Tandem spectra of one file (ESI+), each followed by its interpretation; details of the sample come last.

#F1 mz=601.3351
  95.088;57
  129.076;49
  155.009;232
  300.185;49
  301.145;52 = C18H21O4+
  317.063;64 = C9H18O10P+
  341.307;999 = C21H41O3+
  342.310;272
  415.260;66
  421.262;81
  421.295;53 = C25H41O5+
  436.348;53
  492.583;49
  511.778;53
  545.120;53
  546.362;50
  583.324;304 = C27H52O11P+
  598.383;55
Interpretation: Likely the lipid LPI 18:0 (C27H53O12P, [M+H]+). It comes off at 309 s.

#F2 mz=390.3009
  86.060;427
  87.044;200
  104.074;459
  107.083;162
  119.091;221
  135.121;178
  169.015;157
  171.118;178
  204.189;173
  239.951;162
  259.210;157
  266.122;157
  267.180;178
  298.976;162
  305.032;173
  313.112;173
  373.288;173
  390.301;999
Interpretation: Best ion formula, uncertain: C24H40NO3+. Some main peaks are unassigned, so the spectrum may be mixed. It comes off at 322 s.

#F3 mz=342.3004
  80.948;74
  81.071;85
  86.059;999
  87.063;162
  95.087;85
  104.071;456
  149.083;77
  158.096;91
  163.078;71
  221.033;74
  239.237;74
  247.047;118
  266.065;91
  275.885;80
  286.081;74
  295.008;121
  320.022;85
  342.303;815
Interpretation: By mass alone: 104.071 C4H10NO2+. No confident formula. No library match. It comes off at 344 s.

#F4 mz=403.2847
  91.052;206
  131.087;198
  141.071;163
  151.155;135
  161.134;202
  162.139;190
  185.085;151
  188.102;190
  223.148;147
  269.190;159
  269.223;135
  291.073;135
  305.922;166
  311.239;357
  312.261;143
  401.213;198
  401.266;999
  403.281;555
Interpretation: By mass alone: 141.071 C11H9+. No confident formula. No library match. It comes off at 346 s.

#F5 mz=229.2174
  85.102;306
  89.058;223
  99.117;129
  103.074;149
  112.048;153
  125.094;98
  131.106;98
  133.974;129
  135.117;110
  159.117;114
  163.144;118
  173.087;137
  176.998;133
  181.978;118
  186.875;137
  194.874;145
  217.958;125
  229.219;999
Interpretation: By mass alone: 99.117 C7H15+, 85.102 C6H13+. No confident formula. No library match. It comes off at 360 s.

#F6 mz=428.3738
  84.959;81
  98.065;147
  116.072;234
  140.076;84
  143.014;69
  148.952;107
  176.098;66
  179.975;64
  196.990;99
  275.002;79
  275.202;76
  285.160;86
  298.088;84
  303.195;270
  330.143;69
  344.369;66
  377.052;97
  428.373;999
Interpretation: Best ion formula, uncertain: C25H50NO4+. It comes off at 363 s.

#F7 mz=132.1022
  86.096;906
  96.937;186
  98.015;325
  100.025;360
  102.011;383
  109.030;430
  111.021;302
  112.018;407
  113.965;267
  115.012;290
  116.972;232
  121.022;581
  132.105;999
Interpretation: Mass differences fit CH2O2 to 86.096. By mass alone: 86.096 C5H12N+. Commonly read as 86.096 (leucine or isoleucine immonium), though other structures fit. No confident formula. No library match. It comes off at 369 s.

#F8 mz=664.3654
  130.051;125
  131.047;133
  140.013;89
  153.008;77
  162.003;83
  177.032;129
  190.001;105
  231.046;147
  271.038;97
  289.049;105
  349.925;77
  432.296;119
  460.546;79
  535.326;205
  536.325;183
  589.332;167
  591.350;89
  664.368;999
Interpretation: Mass differences fit C2H5NO2 to 589.332. By mass alone: 130.051 C5H8NO3+. No confident formula. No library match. It comes off at 381 s.

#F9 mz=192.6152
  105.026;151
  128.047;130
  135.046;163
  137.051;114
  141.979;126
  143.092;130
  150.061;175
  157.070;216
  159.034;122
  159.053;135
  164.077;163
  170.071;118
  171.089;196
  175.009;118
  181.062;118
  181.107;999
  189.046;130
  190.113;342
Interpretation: No confident formula. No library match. It comes off at 398 s.

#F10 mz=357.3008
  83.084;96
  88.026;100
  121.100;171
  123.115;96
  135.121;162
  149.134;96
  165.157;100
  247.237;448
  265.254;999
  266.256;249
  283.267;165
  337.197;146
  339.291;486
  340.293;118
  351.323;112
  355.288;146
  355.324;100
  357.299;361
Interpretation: Tentatively the lipid MG 18:1 (C21H40O4, [M+H]+). It comes off at 403 s.

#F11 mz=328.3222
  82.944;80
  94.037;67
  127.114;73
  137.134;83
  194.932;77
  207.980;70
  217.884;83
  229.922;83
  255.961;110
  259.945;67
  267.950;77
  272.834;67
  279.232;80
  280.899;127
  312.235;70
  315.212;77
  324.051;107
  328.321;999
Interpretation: Best ion formula, uncertain: C20H42NO2+. It comes off at 414 s.

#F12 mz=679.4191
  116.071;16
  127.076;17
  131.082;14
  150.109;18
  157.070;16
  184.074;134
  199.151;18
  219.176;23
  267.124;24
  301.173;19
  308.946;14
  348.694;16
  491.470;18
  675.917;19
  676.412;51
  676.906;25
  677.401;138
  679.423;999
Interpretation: By mass alone: 131.082 C5H11N2O2+, 127.076 C7H11O2+, 116.071 C5H10NO2+. No confident formula. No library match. It comes off at 420 s.

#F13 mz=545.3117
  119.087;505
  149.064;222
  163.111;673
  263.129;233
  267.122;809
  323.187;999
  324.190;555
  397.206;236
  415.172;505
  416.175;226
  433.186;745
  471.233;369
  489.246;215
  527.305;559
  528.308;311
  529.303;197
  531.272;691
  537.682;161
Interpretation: Best ion formula, uncertain: C31H45O8+. It comes off at 423 s.

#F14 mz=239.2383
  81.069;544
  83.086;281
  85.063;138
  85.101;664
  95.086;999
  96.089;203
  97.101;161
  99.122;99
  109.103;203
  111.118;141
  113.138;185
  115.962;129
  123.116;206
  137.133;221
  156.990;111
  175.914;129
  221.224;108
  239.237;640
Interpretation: Candidate ion formulas, none certain: C16H31O+ (44% of fragment height). If C16H31O+: fragments: 137.133 C10H17+, 97.101 C7H13+, 95.086 C7H11+, 85.101 C6H13+, 83.086 C6H11+, 81.069 C6H9+. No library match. It comes off at 441 s.

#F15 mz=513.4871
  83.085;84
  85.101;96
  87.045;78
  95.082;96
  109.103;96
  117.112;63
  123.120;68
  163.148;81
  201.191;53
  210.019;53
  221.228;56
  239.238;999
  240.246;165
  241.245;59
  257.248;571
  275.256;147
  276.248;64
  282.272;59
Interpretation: The ion at 257.248 would be the monomer if this is a proton-bound dimer. By mass alone: 163.148 C12H19+, 87.045 C4H7O2+, 85.101 C6H13+, 83.085 C6H11+. Candidate ion formulas, none certain: C32H65O4+ (53% of fragment height). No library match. It comes off at 443 s.

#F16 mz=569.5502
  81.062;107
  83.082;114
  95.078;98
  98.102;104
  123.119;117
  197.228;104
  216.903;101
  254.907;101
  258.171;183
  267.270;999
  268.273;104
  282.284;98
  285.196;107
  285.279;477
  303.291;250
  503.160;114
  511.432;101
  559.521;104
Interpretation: Best ion formula, uncertain: C36H73O4+. A better scan would help confirm this. It comes off at 524 s.

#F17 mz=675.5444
  86.092;36
  87.038;42
  124.998;97 = C4HN2O3+
  166.063;60 = C5H13NO3P+
  184.075;999 = C12H10NO+
  220.166;40
  252.227;40
  261.923;41
  283.160;44
  315.870;47
  331.975;53
  431.743;60
  483.907;42
  484.355;38
  503.650;40
  577.555;41
  631.374;38
  675.549;397 = C37H76N2O6P+ precursor
Interpretation: Likely the lipid SM 32:1;O2 (C37H75N2O6P, [M+H]+). It comes off at 531 s.

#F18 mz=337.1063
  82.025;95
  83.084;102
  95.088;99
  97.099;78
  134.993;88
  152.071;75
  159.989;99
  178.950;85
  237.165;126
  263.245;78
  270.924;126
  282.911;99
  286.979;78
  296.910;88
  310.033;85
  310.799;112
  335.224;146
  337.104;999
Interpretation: Best ion formula, uncertain: C18H18NaO5+. This spectrum alone may not be enough to confirm it. It comes off at 565 s.

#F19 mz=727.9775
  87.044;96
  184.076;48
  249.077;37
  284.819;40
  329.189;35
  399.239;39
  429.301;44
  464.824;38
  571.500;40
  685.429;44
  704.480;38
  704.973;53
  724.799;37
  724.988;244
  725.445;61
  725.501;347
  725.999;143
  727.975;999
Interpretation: By mass alone: 87.044 C4H7O2+. No confident formula. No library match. It comes off at 595 s.

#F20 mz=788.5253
  85.102;35
  91.053;35
  140.146;36
  175.132;53
  184.075;361
  186.086;39
  383.262;40
  605.532;51 = C42H69O2+
  605.562;58
  647.350;37
  647.504;999 = C43H67O4+
  648.508;551
  649.490;62
  649.531;74
  651.550;36
  785.502;39
  786.587;64
  788.524;854 = C45H75NO8P+ precursor
Interpretation: Best ion formula, uncertain: C45H75NO8P+. It comes off at 605 s.

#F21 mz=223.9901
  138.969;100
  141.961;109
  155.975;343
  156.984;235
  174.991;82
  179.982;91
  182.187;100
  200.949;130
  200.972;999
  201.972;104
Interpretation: Reads as inorganic or metal-containing ion. It comes off at 608 s.

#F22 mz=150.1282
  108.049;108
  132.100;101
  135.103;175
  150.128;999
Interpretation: Best ion formula, uncertain: C10H16N+. It comes off at 626 s.

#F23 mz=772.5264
  79.053;197
  87.045;425 = C4H7O2+
  109.102;183
  121.106;110
  171.116;105
  184.074;210 = C5H15NO4P+
  197.015;148
  213.008;108
  229.003;267
  258.166;132
  385.279;999 = C28H35N+•
  386.284;269
  388.266;299 = C27H34NO+
  508.272;116
  631.517;361
  693.990;116
  763.489;113
  772.529;808 = C45H75NO7P+ precursor
Interpretation: Best ion formula, uncertain: C45H75NO7P+. A better scan would help confirm this. It comes off at 627 s.

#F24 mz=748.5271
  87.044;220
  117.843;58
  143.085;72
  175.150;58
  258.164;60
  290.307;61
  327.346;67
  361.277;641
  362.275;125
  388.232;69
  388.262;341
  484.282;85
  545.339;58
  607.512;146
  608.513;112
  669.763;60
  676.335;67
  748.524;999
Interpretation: By mass alone: 143.085 C11H11+, 87.044 C4H7O2+. No confident formula. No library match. It comes off at 646 s.

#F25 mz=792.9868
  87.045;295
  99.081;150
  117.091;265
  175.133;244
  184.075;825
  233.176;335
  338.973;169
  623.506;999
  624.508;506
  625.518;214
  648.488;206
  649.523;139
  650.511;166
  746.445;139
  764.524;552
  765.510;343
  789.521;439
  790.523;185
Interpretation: By mass alone: 117.091 C6H13O2+, 99.081 C6H11O+, 87.045 C4H7O2+. No confident formula. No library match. It comes off at 648 s.

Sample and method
Organism or sample type: Mus musculus
Instrument: Bruker impact HD (Q-TOF)
Preparation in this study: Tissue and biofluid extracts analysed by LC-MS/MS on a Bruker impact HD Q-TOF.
Material: maternal brain
Treatment: saline (vehicle control)
Time: embryonic day 17.5
Project: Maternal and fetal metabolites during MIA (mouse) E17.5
